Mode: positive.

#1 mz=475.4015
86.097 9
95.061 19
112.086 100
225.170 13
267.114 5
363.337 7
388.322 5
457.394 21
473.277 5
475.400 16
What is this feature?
Low-mass fragments fit 112.086 C5H10N3+, 95.061 C5H7N2+, 86.097 C5H12N+. Candidate ion formulas, none certain: C28H51N4O2+ (60% of fragment height). Eluted at 420 s.

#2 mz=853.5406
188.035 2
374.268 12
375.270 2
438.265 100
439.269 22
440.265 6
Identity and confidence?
Likely formula C22H41NO4S ([2M+Na]+, ion C44H82N2NaO8S2+). Likely class: Carboxylic acids and derivatives. This ion alone may not settle the call. Eluted at 448 s.

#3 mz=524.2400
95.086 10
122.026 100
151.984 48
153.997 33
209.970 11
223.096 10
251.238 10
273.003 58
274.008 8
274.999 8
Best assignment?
Low-mass fragments fit 95.086 C7H11+. Eluted at 415 s.

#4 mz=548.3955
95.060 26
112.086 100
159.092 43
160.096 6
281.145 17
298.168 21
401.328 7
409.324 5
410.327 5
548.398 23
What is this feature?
Low-mass fragments fit 159.092 C10H11N2+, 112.086 C5H10N3+, 95.060 C5H7N2+. Eluted at 417 s.

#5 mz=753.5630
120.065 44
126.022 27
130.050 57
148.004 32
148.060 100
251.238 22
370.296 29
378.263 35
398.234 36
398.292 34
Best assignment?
Low-mass fragments fit 130.050 C5H8NO3+, 120.065 C4H10NO3+. Eluted at 458 s.

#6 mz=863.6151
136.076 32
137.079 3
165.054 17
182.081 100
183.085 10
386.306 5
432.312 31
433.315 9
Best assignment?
A weak lead: FA 17:1 amide of tyrosine, C26H41NO4, [2M+H]+. This ion alone may not settle the call. Eluted at 478 s.
Peaks:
  432.312: C26H42NO4+
  386.306: C25H40NO2+
  182.081: C9H12NO3+
  165.054: C9H9O3+
  136.076: C8H10NO+

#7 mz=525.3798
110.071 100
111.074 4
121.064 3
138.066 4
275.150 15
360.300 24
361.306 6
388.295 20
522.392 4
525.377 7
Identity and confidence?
Best ion formula, uncertain: C31H49N4O3+. Eluted at 398 s.
Peaks:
  525.377: C31H49N4O3+ (precursor)
  388.295: C23H38N3O2+
  360.300: C22H38N3O+
  275.150: C14H19N4O2+
  110.071: C5H8N3+

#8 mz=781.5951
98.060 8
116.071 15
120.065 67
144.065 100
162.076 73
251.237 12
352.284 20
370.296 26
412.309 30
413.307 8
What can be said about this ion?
Low-mass fragments fit 144.065 C6H10NO3+, 120.065 C4H10NO3+. Eluted at 460 s.

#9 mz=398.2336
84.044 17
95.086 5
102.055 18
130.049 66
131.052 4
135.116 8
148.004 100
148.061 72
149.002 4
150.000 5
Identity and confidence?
Low-mass fragments fit 135.116 C10H15+, 130.049 C5H8NO3+, 102.055 C4H8NO2+, 95.086 C7H11+, 84.044 C4H6NO+. Candidate ion formulas, none certain: C19H37NNaO4S+ (94% of fragment height). Eluted at 454 s.

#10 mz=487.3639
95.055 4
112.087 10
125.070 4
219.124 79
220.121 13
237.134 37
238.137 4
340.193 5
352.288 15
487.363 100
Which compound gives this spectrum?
Best ion formula, uncertain: C28H47N4O3+. This scan alone may not settle the call. Eluted at 401 s.
Peaks:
  487.363: C28H47N4O3+ (precursor)
  352.288: C24H36N2+•
  237.134: C11H17N4O2+
  220.121: C12H16N2O2+•
  219.124: C11H15N4O+
  112.087: C5H10N3+

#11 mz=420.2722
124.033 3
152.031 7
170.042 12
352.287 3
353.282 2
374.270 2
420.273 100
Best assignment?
Likely formula C22H39NO5 ([M+Na]+, ion C22H39NNaO5+). Eluted at 456 s.
Peaks:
  420.273: C22H39NNaO5+ (precursor)
  170.042: C5H9NNaO4+
  152.031: C5H7NNaO3+

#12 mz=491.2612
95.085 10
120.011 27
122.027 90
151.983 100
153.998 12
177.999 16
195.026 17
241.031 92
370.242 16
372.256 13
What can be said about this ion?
Low-mass fragments fit 95.085 C7H11+. Candidate ion formulas, none certain: C23H43N2O5S2+ (96% of fragment height). Eluted at 408 s.

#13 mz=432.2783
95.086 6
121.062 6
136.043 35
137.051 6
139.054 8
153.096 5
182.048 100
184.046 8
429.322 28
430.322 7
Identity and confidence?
Best ion formula, uncertain: C22H42NO5S+. This ion alone may not settle the call. Eluted at 465 s.
Peaks:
  182.048: C5H12NO4S+
  139.054: C11H7+
  136.043: C4H10NO2S+
  95.086: C7H11+

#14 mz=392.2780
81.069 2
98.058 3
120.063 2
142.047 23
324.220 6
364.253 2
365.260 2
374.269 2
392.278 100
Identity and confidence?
Likely formula C21H39NO4 ([M+Na]+, ion C21H39NNaO4+). Eluted at 459 s.
Peaks:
  392.278: C21H39NNaO4+ (precursor)
  142.047: C4H9NNaO3+
  98.058: C3H9NNaO+
  81.069: C6H9+

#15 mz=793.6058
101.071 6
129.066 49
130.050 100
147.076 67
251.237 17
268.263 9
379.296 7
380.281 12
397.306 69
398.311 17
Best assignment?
Likely formula C22H40N2O4 ([2M+H]+, ion C44H81N4O8+). This ion alone may not settle the call. Eluted at 443 s.
Peaks:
  397.306: C22H41N2O4+
  380.281: C25H36N2O+•
  379.296: C22H39N2O3+
  268.263: C17H34NO+
  251.237: C17H31O+
  147.076: C5H11N2O3+
  130.050: C5H8NO3+
  129.066: C5H9N2O2+
  101.071: C4H9N2O+

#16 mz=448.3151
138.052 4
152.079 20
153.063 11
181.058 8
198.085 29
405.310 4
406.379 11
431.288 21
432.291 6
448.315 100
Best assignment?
Likely the lipid FA 17:1 amide of citrulline (C23H43N3O4, [M+Na]+). Eluted at 438 s.
Peaks:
  448.315: C23H43N3NaO4+ (precursor)
  431.288: C23H40N2NaO4+ loss of NH3
  405.310: C22H42N2NaO3+ loss of HNCO
  198.085: C6H13N3NaO3+
  181.058: C6H10N2NaO3+
  153.063: C5H10N2NaO2+
  152.079: C5H11N3NaO+
  138.052: C5H9NNaO2+

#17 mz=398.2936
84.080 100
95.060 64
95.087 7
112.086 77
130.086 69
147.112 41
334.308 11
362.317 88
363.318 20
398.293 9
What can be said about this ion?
Losses from the precursor: HCl to 362.317. Low-mass fragments fit 147.112 C6H15N2O2+, 130.086 C6H12NO2+, 112.086 C5H10N3+, 95.060 C5H7N2+, 84.080 C5H10N+. Eluted at 399 s.

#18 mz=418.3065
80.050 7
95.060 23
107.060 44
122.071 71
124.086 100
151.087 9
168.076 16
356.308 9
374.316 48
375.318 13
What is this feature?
Best ion formula, uncertain: C24H40N3O3+. This scan alone may not settle the call. Eluted at 398 s.
Peaks:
  374.316: C23H40N3O+ loss of CO2
  168.076: C7H10N3O2+
  151.087: C8H11N2O+
  124.086: C6H10N3+
  122.071: C6H8N3+
  107.060: C6H7N2+
  95.060: C5H7N2+
  80.050: C5H6N+

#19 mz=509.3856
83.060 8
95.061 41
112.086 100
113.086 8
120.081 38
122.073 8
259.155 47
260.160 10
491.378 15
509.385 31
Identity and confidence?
Low-mass fragments fit 120.081 C8H10N+, 112.086 C5H10N3+, 95.061 C5H7N2+, 83.060 C4H7N2+. Eluted at 421 s.

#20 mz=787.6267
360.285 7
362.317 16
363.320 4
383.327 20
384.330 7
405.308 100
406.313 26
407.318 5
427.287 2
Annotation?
Likely formula C22H42N2O3 ([2M+Na]+, ion C44H84N4NaO6+). This ion alone may not settle the call. Eluted at 396 s.
Peaks:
  362.317: C22H40N3O+

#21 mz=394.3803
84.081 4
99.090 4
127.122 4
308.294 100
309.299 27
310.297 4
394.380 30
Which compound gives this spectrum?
Best ion formula, uncertain: C24H48N3O+. Eluted at 412 s.
Peaks:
  394.380: C24H48N3O+ (precursor)
  308.294: C20H38NO+ loss of C4H10N2
  127.122: C7H15N2+
  84.081: C5H10N+

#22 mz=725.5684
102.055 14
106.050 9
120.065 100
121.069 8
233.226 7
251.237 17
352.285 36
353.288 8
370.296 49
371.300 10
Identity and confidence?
Low-mass fragments fit 120.065 C4H10NO3+, 106.050 C3H8NO3+, 102.055 C4H8NO2+. Eluted at 459 s.

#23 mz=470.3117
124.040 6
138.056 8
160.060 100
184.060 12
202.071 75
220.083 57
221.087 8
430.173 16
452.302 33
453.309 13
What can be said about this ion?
Low-mass fragments fit 124.040 C6H6NO2+. Eluted at 450 s.

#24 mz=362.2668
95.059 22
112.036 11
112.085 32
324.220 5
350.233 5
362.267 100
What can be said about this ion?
Ion formula C20H37NNaO3+; adduct and structure open. This ion alone may not settle the call. Eluted at 488 s.

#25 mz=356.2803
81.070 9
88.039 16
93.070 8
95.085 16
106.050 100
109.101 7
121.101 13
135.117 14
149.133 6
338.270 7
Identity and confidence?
A weak lead: FA 17:1 amide of serine, C20H37NO4, [M+H]+. Eluted at 457 s.
Peaks:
  338.270: C20H36NO3+ loss of H2O
  149.133: C11H17+
  135.117: C10H15+
  121.101: C9H13+
  109.101: C8H13+
  106.050: C3H8NO3+
  95.085: C7H11+
  93.070: C7H9+
  88.039: C3H6NO2+
  81.070: C6H9+

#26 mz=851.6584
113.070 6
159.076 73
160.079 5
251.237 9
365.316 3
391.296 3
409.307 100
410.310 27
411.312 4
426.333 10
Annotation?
A weak lead: FA 17:1 amide of citrulline, C23H43N3O4, [2M+H]+. This ion alone may not settle the call. Eluted at 439 s.
Peaks:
  426.333: C23H44N3O4+
  251.237: C17H31O+
  159.076: C6H11N2O3+
  113.070: C5H9N2O+

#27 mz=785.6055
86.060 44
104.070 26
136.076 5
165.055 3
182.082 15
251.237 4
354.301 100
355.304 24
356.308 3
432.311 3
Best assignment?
Low-mass fragments fit 136.076 C8H10NO+, 104.070 C4H10NO2+, 86.060 C4H8NO+. Eluted at 480 s.

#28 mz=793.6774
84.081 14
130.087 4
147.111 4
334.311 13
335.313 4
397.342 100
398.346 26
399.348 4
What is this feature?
A weak lead: FA 17:1 amide of lysine, C23H44N2O3, [2M+H]+. This ion alone may not settle the call. Eluted at 402 s.
Peaks:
  397.342: C23H45N2O3+
  334.311: C22H40NO+
  84.081: C5H10N+

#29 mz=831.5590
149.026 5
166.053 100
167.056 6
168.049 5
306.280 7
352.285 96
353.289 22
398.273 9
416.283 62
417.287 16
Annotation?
Likely formula C22H41NO4S ([2M+H]+, ion C44H83N2O8S2+). Likely class: Carboxylic acids and derivatives. This ion alone may not settle the call. Eluted at 447 s.
Peaks:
  416.283: C22H42NO4S+
  352.285: C21H38NO3+
  306.280: C20H36NO+
  168.049: C4H10NO6+
  166.053: C5H12NO3S+
  149.026: C5H9O3S+

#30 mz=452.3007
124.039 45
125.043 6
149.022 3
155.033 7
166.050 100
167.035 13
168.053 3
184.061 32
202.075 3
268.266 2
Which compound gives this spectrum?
Best ion formula, uncertain: C25H42NO6+. This ion alone may not settle the call. Eluted at 433 s.
Peaks:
  184.061: C8H10NO4+
  166.050: C8H8NO3+
  155.033: C7H7O4+
  124.039: C6H6NO2+

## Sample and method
Mass spectrometer: maXis
Method: LC-MS/MS positive mode, maXis Q-ToF
Run type: standard
Material: synthetic N-acyl amide mixture from C17:1 fatty acid
Project: Synthetic mixtures of acyl amides
Tags: acyl amides, lipid
MassIVE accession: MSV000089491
